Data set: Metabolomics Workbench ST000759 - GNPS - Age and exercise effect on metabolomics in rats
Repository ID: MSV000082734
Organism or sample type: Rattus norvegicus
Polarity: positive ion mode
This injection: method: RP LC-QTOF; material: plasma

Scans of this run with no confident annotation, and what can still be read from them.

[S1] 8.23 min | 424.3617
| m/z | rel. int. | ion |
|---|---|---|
| 57.0740 | 23 |  |
| 71.0906 | 17 |  |
| 85.0992 | 12 |  |
| 88.1147 | 64 |  |
| 89.0619 | 147 |  |
| 102.1264 | 20 |  |
| 133.0863 | 249 |  |
| 151.1024 | 16 |  |
| 195.1310 | 46 |  |
| 236.1355 | 31 |  |
| 239.1497 | 999 | C10H23O6+ loss of C12H27N |
| 295.1206 | 23 |  |
| 325.2828 | 48 |  |
| 337.2132 | 37 |  |
| 407.3386 | 418 | C22H47O6+ loss of NH3 |
| 424.3650 | 992 | precursor |
Call: Tentatively Laureth-5, CCCCCCCCCCCCOCCOCCOCCOCCOCCO or a related isomer (C22H46O6, [M+NH4]+). This spectrum alone may not be enough to confirm it.
Chance of each structure for C22H46O6 [M+NH4]+: Laureth-5, CCCCCCCCCCCCOCCOCCOCCOCCOCCO: 0.46; something else: 0.54

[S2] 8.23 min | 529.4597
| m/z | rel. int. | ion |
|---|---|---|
| 102.1213 | 5 |  |
| 119.0455 | 11 |  |
| 139.1175 | 9 |  |
| 147.0437 | 109 | C9H7O2+ |
| 165.0528 | 185 |  |
| 203.1052 | 92 | C13H15O2+ |
| 221.1175 | 269 | C13H17O3+ |
| 259.1678 | 301 | C17H23O2+ |
| 277.1798 | 73 | C17H25O3+ |
| 417.3376 | 5 |  |
| 469.3082 | 50 |  |
| 473.3944 | 160 |  |
| 529.4614 | 999 | precursor |
Call: Tentatively CCCCCCCCCCCCCCCCCCOC(=O)C=Cc1cc(C(C)(C)C)c(O)c(C(C)(C)C)c1 or a related isomer (C35H60O3, [M+H]+).
Chance of each structure for C35H60O3 [M+H]+: CCCCCCCCCCCCCCCCCCOC(=O)C=Cc1cc(C(C)(C)C)c(O)c(C(C)(C)C)c1: 0.67; something else: 0.33

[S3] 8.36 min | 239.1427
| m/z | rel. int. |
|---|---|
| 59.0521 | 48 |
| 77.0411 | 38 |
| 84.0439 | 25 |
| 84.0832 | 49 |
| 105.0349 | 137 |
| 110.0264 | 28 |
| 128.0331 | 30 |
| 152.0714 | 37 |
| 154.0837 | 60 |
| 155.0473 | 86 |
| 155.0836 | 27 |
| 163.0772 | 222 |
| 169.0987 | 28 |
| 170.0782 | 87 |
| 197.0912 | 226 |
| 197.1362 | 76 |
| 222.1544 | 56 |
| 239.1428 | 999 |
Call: No confident match or formula.

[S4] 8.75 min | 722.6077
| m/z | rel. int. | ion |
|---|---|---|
| 135.1169 | 16 |  |
| 147.1164 | 22 |  |
| 161.1311 | 25 |  |
| 175.1481 | 14 |  |
| 233.2258 | 15 |  |
| 243.2098 | 22 |  |
| 259.2405 | 14 |  |
| 301.2159 | 30 |  |
| 319.2254 | 30 |  |
| 337.2351 | 28 |  |
| 369.3503 | 999 | C27H45+ |
| 370.3555 | 55 |  |
| 371.3578 | 43 |  |
| 669.5504 | 19 |  |
| 687.5682 | 83 | C47H75O3+ loss of H2O + NH3 |
| 705.4958 | 114 |  |
| 705.5760 | 47 |  |
| 722.6032 | 335 | precursor |
Call: Likely the lipid CE 20:4;O2 (C47H76O4, [M+NH4]+).

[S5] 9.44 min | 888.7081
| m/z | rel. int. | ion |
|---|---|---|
| 277.2151 | 83 | C18H29O2+ |
| 285.2325 | 20 |  |
| 543.4377 | 76 | C35H59O4+ |
| 567.4397 | 55 | C37H59O4+ |
| 569.4566 | 110 | C37H61O4+ |
| 573.4863 | 39 |  |
| 575.5005 | 359 | C37H67O4+ |
| 577.5165 | 261 | C37H69O4+ |
| 589.4827 | 345 | C37H65O5+ |
| 591.4942 | 284 | C37H67O5+ |
| 597.4886 | 45 | C39H65O4+ |
| 615.4953 | 654 | C39H67O5+ |
| 617.5114 | 37 |  |
| 621.4842 | 29 |  |
| 623.5060 | 23 |  |
| 647.5057 | 25 |  |
| 853.7230 | 116 |  |
| 871.7358 | 999 |  |
Call: The ion is C57H94NO6+. Likely class: Glycerolipids.

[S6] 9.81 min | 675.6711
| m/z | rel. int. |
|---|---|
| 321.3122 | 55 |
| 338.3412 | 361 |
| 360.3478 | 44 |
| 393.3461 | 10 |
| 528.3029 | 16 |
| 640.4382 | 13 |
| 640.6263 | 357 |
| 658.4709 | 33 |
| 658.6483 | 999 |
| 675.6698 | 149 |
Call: Precursor loses NH3 to 658.6483. Ranked ion formulas (unconfirmed): C44H87N2O2+ 0.78. Under C44H87N2O2+: assigned ions: 658.6483 C44H84NO2+, 338.3412 C22H44NO+.

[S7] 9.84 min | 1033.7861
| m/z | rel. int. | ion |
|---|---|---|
| 59.0642 | 21 |  |
| 623.4943 | 32 | C43H63N2O+ |
| 899.7156 | 21 |  |
| 937.5524 | 20 |  |
| 938.5589 | 87 |  |
| 948.7093 | 454 | C62H94NO6+ loss of C5H11N |
| 951.7311 | 75 | C65H95N2O3+ loss of C2H10O3 |
| 968.5941 | 28 |  |
| 973.6589 | 26 |  |
| 973.7180 | 743 | C64H95NO6+• |
| 975.7269 | 474 | C64H97NO6+• |
| 980.6575 | 26 |  |
| 989.6971 | 36 |  |
| 998.6501 | 44 |  |
| 1000.7842 | 31 |  |
| 1015.9047 | 39 |  |
| 1030.3945 | 19 |  |
| 1033.7932 | 999 | precursor |
Call: Best ion formula, uncertain: C67H105N2O6+. Another ion of the same compound would help confirm this.

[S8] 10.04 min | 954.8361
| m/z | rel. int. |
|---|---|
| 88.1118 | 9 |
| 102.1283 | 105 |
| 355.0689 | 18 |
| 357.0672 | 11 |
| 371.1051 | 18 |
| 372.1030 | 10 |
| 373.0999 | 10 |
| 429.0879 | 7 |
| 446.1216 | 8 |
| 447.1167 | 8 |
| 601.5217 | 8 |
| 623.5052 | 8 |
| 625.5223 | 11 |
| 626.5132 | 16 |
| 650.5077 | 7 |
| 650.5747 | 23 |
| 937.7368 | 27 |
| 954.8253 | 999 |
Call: Fragments with one fitting formula: 102.1283 C6H16N+, 88.1118 C5H14N+.

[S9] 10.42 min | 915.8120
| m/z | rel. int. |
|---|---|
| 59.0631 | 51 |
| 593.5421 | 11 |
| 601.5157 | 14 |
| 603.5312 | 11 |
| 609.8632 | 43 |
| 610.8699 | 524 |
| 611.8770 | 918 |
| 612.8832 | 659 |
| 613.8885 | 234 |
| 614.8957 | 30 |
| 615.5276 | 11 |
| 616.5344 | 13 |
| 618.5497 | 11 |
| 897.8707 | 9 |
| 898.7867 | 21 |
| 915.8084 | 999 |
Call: Best ion formula, uncertain: C57H107N2O6+. Another ion of the same compound would help confirm this. Much of the strong signal is not assigned to this ion.

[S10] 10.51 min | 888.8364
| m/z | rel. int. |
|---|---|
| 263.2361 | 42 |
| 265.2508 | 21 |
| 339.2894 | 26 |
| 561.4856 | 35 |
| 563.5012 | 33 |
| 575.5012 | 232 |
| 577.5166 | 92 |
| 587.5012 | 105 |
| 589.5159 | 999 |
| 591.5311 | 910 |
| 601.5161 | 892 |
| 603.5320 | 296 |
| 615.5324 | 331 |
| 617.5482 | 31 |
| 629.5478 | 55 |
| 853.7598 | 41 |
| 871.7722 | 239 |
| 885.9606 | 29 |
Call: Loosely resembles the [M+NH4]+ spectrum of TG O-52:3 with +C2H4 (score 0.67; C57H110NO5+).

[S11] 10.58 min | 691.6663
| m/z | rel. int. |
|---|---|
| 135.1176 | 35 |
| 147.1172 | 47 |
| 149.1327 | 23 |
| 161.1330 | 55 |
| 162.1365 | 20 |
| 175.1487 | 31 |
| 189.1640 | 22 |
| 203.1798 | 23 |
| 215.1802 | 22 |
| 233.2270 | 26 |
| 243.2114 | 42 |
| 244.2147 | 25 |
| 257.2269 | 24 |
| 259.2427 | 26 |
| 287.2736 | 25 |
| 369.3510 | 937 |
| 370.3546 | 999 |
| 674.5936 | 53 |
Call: Fragments with one fitting formula: 161.1330 C12H17+. Ranked ion formulas (unconfirmed): C44H87N2O3+ 0.13.

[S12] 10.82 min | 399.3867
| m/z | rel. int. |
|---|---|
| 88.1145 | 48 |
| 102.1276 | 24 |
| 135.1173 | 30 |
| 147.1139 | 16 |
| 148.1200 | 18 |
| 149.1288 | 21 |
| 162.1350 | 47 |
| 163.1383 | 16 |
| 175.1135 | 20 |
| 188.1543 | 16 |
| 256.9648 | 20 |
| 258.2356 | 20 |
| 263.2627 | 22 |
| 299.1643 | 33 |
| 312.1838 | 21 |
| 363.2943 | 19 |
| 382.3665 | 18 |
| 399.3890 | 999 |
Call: Fragments with one fitting formula: 135.1173 C10H15+, 102.1276 C6H16N+.

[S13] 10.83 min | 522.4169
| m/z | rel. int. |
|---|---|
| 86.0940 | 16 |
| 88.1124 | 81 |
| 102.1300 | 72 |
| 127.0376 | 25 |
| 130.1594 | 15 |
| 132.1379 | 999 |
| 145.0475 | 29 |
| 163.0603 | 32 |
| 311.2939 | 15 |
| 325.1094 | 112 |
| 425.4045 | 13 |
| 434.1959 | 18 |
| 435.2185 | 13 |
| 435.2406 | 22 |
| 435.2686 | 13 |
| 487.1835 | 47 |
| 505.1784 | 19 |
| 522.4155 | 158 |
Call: Fragments with one fitting formula: 132.1379 C7H18NO+, 88.1124 C5H14N+.

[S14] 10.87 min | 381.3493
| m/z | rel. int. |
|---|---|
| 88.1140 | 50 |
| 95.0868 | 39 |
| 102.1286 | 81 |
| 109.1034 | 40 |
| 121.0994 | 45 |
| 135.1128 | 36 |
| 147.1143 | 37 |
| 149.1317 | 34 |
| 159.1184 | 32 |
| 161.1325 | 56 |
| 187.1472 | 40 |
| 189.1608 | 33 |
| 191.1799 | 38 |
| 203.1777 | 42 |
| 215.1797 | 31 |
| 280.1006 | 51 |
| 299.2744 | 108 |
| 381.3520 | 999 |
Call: Fragments with one fitting formula: 161.1325 C12H17+, 149.1317 C11H17+, 102.1286 C6H16N+.

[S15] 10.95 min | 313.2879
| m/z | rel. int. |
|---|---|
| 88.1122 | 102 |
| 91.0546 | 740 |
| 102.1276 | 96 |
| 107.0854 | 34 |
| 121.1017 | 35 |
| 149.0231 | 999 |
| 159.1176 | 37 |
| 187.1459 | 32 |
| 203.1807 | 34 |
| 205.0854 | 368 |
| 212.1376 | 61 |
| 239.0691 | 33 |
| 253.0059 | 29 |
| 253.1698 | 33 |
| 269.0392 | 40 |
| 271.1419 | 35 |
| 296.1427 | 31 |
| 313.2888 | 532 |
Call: Fragments with one fitting formula: 102.1276 C6H16N+, 91.0546 C7H7+, 88.1122 C5H14N+. Possible markers: 91.0546 (benzyl or tropylium).

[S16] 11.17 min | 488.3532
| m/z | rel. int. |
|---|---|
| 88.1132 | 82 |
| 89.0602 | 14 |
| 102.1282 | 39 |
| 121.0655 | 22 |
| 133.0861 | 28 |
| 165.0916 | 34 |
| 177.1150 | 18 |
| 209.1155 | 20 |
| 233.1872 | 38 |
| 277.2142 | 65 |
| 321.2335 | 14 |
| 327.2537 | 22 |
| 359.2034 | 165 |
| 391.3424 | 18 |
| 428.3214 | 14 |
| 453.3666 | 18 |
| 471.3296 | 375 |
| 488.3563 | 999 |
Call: Precursor loses NH3 to 471.3296. Fragments with one fitting formula: 133.0861 C6H13O3+, 121.0655 C8H9O+, 102.1282 C6H16N+.

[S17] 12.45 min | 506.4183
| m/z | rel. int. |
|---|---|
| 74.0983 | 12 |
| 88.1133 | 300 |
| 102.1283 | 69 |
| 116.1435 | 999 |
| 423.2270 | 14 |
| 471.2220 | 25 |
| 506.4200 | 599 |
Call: Fragments with one fitting formula: 116.1435 C7H18N+, 102.1283 C6H16N+.

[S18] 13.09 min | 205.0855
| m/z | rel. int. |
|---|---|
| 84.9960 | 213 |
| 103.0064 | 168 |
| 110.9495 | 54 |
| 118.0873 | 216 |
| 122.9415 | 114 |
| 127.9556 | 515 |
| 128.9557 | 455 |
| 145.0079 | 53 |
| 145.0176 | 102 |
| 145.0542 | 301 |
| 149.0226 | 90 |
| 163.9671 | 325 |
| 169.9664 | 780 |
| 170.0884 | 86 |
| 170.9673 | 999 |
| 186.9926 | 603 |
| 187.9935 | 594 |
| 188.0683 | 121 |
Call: Best ion formula, uncertain: C12H13O3+. This spectrum alone may not be enough to confirm it. Much of the strong signal is not assigned to this ion.

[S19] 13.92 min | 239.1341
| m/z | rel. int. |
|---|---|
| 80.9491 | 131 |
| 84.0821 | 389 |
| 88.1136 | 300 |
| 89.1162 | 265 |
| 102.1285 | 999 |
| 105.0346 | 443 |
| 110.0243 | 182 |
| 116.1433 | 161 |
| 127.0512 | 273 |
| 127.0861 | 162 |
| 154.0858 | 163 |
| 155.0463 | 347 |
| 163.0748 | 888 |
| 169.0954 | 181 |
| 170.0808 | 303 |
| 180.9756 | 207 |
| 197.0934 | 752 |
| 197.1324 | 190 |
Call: No annotation.

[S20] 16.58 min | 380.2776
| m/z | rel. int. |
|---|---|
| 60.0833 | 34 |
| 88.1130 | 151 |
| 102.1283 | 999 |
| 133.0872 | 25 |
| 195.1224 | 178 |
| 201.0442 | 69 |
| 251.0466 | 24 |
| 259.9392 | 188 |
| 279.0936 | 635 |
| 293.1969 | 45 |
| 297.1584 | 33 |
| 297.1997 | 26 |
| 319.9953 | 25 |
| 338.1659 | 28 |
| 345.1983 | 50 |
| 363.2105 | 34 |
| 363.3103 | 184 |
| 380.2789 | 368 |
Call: Fragments with one fitting formula: 102.1283 C6H16N+, 88.1130 C5H14N+.

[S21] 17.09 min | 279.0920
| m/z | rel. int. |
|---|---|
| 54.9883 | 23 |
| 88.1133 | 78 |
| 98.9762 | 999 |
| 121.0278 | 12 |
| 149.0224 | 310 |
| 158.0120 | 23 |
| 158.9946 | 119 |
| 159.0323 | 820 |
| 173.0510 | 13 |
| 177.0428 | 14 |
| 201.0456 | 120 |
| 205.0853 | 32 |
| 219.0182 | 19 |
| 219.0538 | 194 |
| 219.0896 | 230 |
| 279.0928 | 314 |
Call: Reads as metal adduct ion.

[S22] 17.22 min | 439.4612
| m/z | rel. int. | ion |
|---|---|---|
| 59.0631 | 13 |  |
| 88.1130 | 999 | C5H14N+ |
| 89.1183 | 34 |  |
| 102.1285 | 96 | C6H16N+ |
| 127.0866 | 15 |  |
| 240.1508 | 11 |  |
| 318.9954 | 15 |  |
| 338.2184 | 16 |  |
| 352.1856 | 24 |  |
| 352.2047 | 14 |  |
| 352.2286 | 48 |  |
| 352.3578 | 119 | C23H46NO+ loss of C5H13N |
| 357.1520 | 32 |  |
| 379.1866 | 17 |  |
| 379.2232 | 25 |  |
| 422.3459 | 37 |  |
| 439.4612 | 687 | precursor |
Call: Best ion formula, uncertain: C28H59N2O+.

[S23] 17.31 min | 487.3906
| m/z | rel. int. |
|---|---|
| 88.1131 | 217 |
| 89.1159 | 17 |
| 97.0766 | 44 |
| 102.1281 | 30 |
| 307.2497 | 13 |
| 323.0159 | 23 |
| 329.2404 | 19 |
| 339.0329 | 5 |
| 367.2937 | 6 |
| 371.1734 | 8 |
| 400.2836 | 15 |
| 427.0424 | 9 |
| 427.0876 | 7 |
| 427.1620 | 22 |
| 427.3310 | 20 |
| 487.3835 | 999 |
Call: Fragments with one fitting formula: 102.1281 C6H16N+, 97.0766 C5H9N2+.

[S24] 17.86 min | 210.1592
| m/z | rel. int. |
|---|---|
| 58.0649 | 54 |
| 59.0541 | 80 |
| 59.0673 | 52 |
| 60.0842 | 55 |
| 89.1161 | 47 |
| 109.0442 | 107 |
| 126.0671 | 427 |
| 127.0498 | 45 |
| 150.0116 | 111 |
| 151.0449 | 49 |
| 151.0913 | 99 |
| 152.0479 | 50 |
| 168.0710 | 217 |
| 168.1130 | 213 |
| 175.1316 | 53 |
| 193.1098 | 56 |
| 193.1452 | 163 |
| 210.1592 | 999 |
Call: Best ion formula, uncertain: C11H20N3O+. This spectrum alone may not be enough to confirm it.

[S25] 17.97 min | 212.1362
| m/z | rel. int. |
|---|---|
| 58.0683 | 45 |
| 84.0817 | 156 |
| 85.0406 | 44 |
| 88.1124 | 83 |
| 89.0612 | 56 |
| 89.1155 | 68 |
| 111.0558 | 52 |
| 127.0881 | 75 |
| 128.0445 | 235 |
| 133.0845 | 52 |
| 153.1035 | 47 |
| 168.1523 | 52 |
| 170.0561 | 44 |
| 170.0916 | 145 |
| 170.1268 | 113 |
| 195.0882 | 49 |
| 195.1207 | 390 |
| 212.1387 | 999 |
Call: Precursor loses C2H2O to 170.1268. Fragments with one fitting formula: 88.1124 C5H14N+, 84.0817 C5H10N+. Possible markers: 84.0817 (lysine or pipecolate immonium).
